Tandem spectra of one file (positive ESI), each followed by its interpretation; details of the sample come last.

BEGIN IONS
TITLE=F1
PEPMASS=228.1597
67.0551 39 C5H7+
79.0549 79 C6H7+
81.0706 33 C6H9+
91.0548 60 C7H7+
93.0705 53 C7H9+
105.0703 83 C8H9+
119.0859 33 C9H11+
133.1013 70 C10H13+ loss of C2H9NO3
210.1491 75 C12H20NO2+ loss of H2O
228.1596 100 precursor
END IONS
C12H22NO3+; most likely C12H21NO3 as [M+H]+. No structure assigned. Estimated probability 0.84. Collision energy 27.5.

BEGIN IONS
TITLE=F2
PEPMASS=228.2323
55.0551 12 C4H7+
67.0551 8 C5H7+
69.0707 11 C5H9+
70.0659 10 C4H8N+
81.0706 13 C6H9+
83.0862 7 C6H11+
95.0861 12 C7H11+
109.1017 5 C8H13+
210.2216 20 C14H28N+ loss of H2O
228.2322 100 precursor
END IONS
C14H30NO+; most likely C14H29NO as [M+H]+. No structure assigned. Estimated probability 0.88. Collision energy 27.5.

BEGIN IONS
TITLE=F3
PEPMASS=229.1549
58.0660 5 C3H8N+
60.0816 7 C3H10N+
70.0659 32 C4H8N+
78.9563 2
94.9302 8
114.0554 3 C5H8NO2+
124.0760 3 C7H10NO+
142.0863 31 C7H12NO2+ loss of C4H9NO
202.9490 2
229.1547 100 precursor
END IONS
Tentatively Tmap, CC(C(=O)N1CCCC1C(=O)[O-])[N+](C)(C)C (C11H21N2O3, [M]+). Likely class: Carboxylic acids and derivatives. Estimated probability 0.69. Collision energy 27.5.
Ranked candidates for C11H20N2O3 [M]+: Tmap, CC(C(=O)N1CCCC1C(=O)[O-])[N+](C)(C)C 69%; not listed 31%

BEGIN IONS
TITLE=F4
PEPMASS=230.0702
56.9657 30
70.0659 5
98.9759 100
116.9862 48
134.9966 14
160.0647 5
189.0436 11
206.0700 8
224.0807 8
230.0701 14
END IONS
Probably not a sample metabolite as such: calcium adduct ion, CaC8H16NO4+. Estimated probability 0.90. Collision energy 27.5.

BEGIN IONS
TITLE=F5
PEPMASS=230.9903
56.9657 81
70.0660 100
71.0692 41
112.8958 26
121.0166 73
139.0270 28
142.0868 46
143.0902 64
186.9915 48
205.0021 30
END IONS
Not annotated. Collision energy 27.5.

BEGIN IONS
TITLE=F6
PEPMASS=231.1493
65.0394 2
69.0343 4
72.0815 21 C4H10N+
81.0341 4
85.0291 2
89.0392 8 C7H5+
115.0546 28 C9H7+
143.0492 100 C10H7O+ loss of C4H12N2
214.1227 52 C14H16NO+ loss of NH3
231.1497 18 precursor
END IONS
A weak lead: FA 10:6 amide of putrescine, C14H18N2O, [M+H]+. Estimated probability 0.80. Collision energy 27.5.

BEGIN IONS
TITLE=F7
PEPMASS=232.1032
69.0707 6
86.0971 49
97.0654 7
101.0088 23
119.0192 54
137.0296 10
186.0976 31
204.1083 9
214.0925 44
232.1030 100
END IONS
Precursor loses H2O to 214.0925, CO to 204.1083, CH2O2 to 186.0976. Collision energy 27.5.

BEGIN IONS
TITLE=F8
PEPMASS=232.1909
55.0550 11 C4H7+
67.0551 10 C5H7+
69.0707 17 C5H9+
70.0659 21 C4H8N+
81.0707 16 C6H9+
95.0861 26 C7H11+
161.1327 11 C12H17+ loss of H9NO3
196.1697 100 C12H22NO+ loss of 2 H2O
214.1802 98 C12H24NO2+ loss of H2O
232.1907 84 precursor
END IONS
C12H26NO3+; most likely C12H25NO3 as [M+H]+. No structure assigned. Estimated probability 0.81. Collision energy 27.5.

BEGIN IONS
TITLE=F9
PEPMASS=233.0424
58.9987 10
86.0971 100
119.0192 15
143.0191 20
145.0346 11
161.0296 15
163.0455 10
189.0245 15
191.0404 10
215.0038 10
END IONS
Unknown. Collision energy 27.5.

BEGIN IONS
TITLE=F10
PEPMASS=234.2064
60.0452 81 C2H6NO+
67.0551 19 C5H7+
70.0659 17 C4H8N+
81.0706 29 C6H9+
95.0861 22 C7H11+
147.0441 69
198.1853 31 C12H24NO+ loss of 2 H2O
216.1959 54 C12H26NO2+ loss of H2O
217.1069 19
234.2063 100 precursor
END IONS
Ion formula probably C12H28NO3+. Estimated probability 0.86. Collision energy 27.5.
Ranked candidates for C12H24O3 [M+NH4]+: 12-Hydroxy lauric acid, O=C(O)CCCCCCCCCCCO 26%; not listed 74%

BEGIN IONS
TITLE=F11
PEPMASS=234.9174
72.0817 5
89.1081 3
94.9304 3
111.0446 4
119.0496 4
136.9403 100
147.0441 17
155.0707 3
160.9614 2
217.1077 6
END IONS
Probably not a sample metabolite as such: salt cluster ion, C2H6O6PK2+. Estimated probability 0.97. Collision energy 27.5.

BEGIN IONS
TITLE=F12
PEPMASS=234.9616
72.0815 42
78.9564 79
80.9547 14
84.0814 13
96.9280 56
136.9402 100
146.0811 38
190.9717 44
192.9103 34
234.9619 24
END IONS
Likely inorganic or metal-containing ion. Estimated probability 0.65. Collision energy 27.5.

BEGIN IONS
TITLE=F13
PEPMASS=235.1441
72.0815 12 C4H10N+ (piece *CCCCN)
89.1079 8 C4H13N2+ (piece *NCCCCN)
91.0548 5 C7H7+ benzyl/tropylium
119.0494 19 C8H7O+ (piece *C=Cc1ccc(O)cc1)
147.0440 100 C9H7O2+ coumaroyl acylium
218.1176 14 C13H16NO2+ loss of NH3
235.1440 17 precursor
END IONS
[M+H]+ of C13H18N2O2, probably Coumaroyl putrescin, NCCCCNC(=O)C=Cc1ccc(O)cc1. Likely class: Cinnamic acids and derivatives. Estimated probability 0.90. Collision energy 27.5.
Ranked candidates for C13H18N2O2 [M+H]+: Coumaroyl putrescin, NCCCCNC(=O)C=Cc1ccc(O)cc1 90%; not listed 10%

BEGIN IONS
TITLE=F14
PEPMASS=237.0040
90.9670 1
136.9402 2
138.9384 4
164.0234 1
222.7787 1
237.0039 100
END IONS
Likely inorganic or metal-containing ion. Estimated probability 0.65. Collision energy 27.5.

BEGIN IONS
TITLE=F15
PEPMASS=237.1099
81.0707 3
93.0706 2
95.0498 3
95.0862 3
105.0702 2
149.0234 9
193.0498 4
193.1201 100 C10H18NaO2+ loss of CO2
219.1739 2
237.1100 7 precursor
END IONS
Ion formula probably C11H18NaO4+. The call may need more than this one scan. Estimated probability 0.78. Collision energy 27.5.

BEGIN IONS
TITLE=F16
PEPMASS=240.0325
58.9959 32 C2H3S+
86.9906 9 C3H3OS+
105.0009 4 C3H5O2S+
136.0394 100 C7H6NO2+
148.0218 2
194.0272 64 C9H8NO2S+ loss of CH2O2
240.0325 92 precursor
END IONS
Tentatively O=C(O)C1CSC(c2cccc(O)c2O)=N1 (C10H9NO4S, [M+H]+). Likely class: Carboxylic acids and derivatives. Estimated probability 0.53. Collision energy 27.5.
Ranked candidates for C10H9NO4S [M+H]+: O=C(O)C1CSC(c2cccc(O)c2O)=N1 53%; O=C(O)C1CSC(c2ccc(O)c(O)c2)=N1 11%; O=C(O)C1CSC(c2ccc(O)cc2O)=N1 4%; not listed 32%

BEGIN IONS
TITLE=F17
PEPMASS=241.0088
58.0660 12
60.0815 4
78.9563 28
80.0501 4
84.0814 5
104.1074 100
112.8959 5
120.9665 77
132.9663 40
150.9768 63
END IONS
Precursor loses C6H10O5 to 78.9563. Collision energy 27.5.

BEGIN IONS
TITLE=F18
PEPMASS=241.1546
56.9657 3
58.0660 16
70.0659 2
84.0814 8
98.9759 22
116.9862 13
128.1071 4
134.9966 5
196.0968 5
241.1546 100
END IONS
Ion formula probably C12H21N2O3+. The call may need more than this one scan. Collision energy 27.5.

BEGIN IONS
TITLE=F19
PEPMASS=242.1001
80.0501 2 C5H6N+
84.0448 1 C4H6NO+
85.0291 2 C4H5O2+
98.9760 3
112.0375 5 C3H7NNaO2+
116.9862 1
153.0524 4 C6H10NaO3+ loss of C3H7NO2
189.0396 2
224.0899 6 C9H15NNaO4+ loss of H2O
242.1000 100 precursor
END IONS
[M+Na]+ of C9H17NO5, probably pantothenic acid, CC(C)(CO)C(O)C(=O)NCCC(=O)O. Estimated probability 0.78. Collision energy 27.5.
Ranked candidates for C9H17NO5 [M+Na]+: pantothenic acid, CC(C)(CO)C(O)C(=O)NCCC(=O)O 78%; CC(C)(CO)C(O)C(=O)OCCC(N)=O 4%; not listed 18%

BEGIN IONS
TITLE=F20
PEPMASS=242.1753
67.0549 2
70.0659 28 C4H8N+
71.0500 5 C4H7O+
83.0735 2
95.0862 3 C7H11+
142.0861 2
182.1541 57 C11H20NO+ loss of C2H4O2
224.1647 1
242.1751 100 precursor
END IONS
C13H24NO3+; most likely C13H23NO3 as [M+H]+. No structure assigned. Estimated probability 0.75. Collision energy 27.5.

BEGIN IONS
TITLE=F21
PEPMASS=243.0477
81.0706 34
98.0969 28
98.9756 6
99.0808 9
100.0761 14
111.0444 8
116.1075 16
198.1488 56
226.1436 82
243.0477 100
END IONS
Low-mass fragments fit 111.0444 C6H7O2+. Collision energy 27.5.

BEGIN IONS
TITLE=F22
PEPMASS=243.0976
117.0550 19 C5H9O3+
127.0504 76 C5H7N2O2+
137.0599 21 C8H9O2+
140.0468 100 C7H8O3+•
155.0703 93 C8H11O3+ loss of C2H4N2O2
165.0547 22 C9H9O3+ loss of CH6N2O2
181.0495 71 C9H9O4+ loss of CH6N2O
193.0496 29
207.0654 27
225.0753 23
END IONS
Ion formula probably C10H15N2O5+. Estimated probability 0.86. Collision energy 27.5.
Ranked candidates for C10H14N2O5 [M+H]+: Thymidine, Cc1cn(C2CC(O)C(CO)O2)c(=O)[nH]c1=O 30%; Cc1cn(C2COC(C)(CO)O2)c(=O)[nH]c1=O 4%; not listed 66%

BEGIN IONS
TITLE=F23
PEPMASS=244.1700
70.0659 36 C4H8N+
91.0547 29 C7H7+
115.0546 39 C9H7+
128.0622 52 C10H8+•
129.0700 34 C10H9+
152.0620 41
153.0700 63
165.0701 46
226.1590 83 C16H20N+ loss of H2O
244.1698 100 precursor
END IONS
C16H22NO+; most likely C16H21NO as [M+H]+. No structure assigned. Estimated probability 0.81. Collision energy 27.5.
Ranked candidates for C16H21NO [M+H]+: Dienomycin C, CC1C(O)CCNC1C=CC=Cc1ccccc1 21%; CC(O)CC=CC=CC=CC1=NC(C)C=CC=C1 (in silico) 3%; not listed 76%

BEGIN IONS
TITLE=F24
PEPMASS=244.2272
55.0551 11 C4H7+
67.0550 13 C5H7+
69.0706 9 C5H9+
70.0659 10 C4H8N+
81.0705 15 C6H9+
93.0703 5 C7H9+
95.0860 14 C7H11+
109.1014 7 C8H13+
226.2164 37 C14H28NO+ loss of H2O
244.2270 100 precursor
END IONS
C14H30NO2+; most likely C14H29NO2 as [M+H]+. No structure assigned. Estimated probability 0.84. Collision energy 27.5.

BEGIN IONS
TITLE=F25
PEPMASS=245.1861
69.0707 11 C5H9+
86.0971 100 C5H12N+
132.1021 2
245.1862 5 precursor
END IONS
[M+H]+ of C12H24N2O3; a weak lead is H-Leu-Ile-OH, CCC(C)C(NC(=O)C(N)CC(C)C)C(=O)O or something close to it. Likely class: Carboxylic acids and derivatives. Estimated probability 0.52. Collision energy 27.5.
Ranked candidates for C12H24N2O3 [M+H]+: Isoleucylisoleucine, CCC(C)C(N)C(=O)NC(C(=O)O)C(C)CC 6%; Leucylleucine, CC(C)CC(N)C(=O)NC(CC(C)C)C(=O)O 5%; H-Leu-Ile-OH, CCC(C)C(NC(=O)C(N)CC(C)C)C(=O)O 5%; H-Ile-Leu-OH, CCC(C)C(N)C(=O)NC(CC(C)C)C(=O)O 4%; not listed 80%

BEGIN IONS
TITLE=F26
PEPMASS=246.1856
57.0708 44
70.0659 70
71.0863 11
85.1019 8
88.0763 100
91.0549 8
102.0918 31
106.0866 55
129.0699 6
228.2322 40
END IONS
Low-mass fragments fit 129.0699 C10H9+, 102.0918 C5H12NO+, 91.0549 C7H7+, 88.0763 C4H10NO+. Collision energy 27.5.

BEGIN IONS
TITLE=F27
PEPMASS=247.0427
94.9306 1
96.9280 2
101.0090 3
112.8958 1
119.0194 4
187.0086 2
205.0190 1
215.0042 2
229.0320 25 C7H10NaO7+ loss of H2O
247.0427 100 precursor
END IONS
Ion formula probably C7H12NaO8+. The call may need more than this one scan. Estimated probability 0.69. Collision energy 27.5.

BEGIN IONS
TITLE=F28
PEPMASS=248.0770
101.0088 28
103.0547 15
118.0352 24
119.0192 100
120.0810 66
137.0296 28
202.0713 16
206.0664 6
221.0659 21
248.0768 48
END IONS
Precursor loses HCN to 221.0659, CH2O2 to 202.0713. Collision energy 27.5.

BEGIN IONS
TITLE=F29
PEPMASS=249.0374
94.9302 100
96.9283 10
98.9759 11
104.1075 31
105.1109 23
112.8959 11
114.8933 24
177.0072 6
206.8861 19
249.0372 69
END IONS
No annotation. Collision energy 27.5.

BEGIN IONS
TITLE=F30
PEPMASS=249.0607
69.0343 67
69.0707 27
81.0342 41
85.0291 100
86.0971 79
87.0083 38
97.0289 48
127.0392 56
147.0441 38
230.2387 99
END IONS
Precursor loses C6H10O5 to 87.0083. Low-mass fragments fit 127.0392 C6H7O3+, 97.0289 C5H5O2+, 87.0083 C3H3O3+. Collision energy 27.5.

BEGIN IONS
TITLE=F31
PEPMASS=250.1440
59.0500 15 C3H7O+
69.0707 16 C5H9+
79.0549 9 C6H7+
91.0548 20 C7H7+
97.0653 66 C6H9O+
98.9847 100
119.0494 10 C8H7O+
137.0598 82 C8H9O2+
233.1173 75 C14H17O3+ loss of NH3
250.1438 11 precursor
END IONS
The ion is C14H20NO3+. Estimated probability 0.99. Collision energy 27.5.

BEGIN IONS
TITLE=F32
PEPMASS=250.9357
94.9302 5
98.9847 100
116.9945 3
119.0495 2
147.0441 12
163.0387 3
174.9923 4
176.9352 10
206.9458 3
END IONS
Likely inorganic or metal-containing ion. Estimated probability 0.80. Collision energy 27.5.

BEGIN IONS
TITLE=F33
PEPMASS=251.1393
70.0660 6 C4H8N+
88.0763 10 C4H10NO+
91.0549 5 C7H7+
98.9847 100
105.1027 8 C4H13N2O+
119.0495 17 C8H7O+
147.0441 83 C9H7O2+
174.9924 5
233.1285 11 C13H17N2O2+ loss of H2O
251.1391 14 precursor
END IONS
Ion formula probably C13H19N2O3+. Likely class: Cinnamic acids and derivatives. Estimated probability 0.61. Collision energy 27.5.

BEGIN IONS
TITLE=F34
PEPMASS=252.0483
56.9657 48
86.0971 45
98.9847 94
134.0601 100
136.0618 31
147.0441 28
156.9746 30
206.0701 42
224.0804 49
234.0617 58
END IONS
Not annotated. Collision energy 27.5.

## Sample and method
Species named by the depositors: Sagittaria trifolia
Instrument: Q Exactive
Dataset: Reference metabolome of Sagittaria trifolia, several tissues, redundant spectra removed
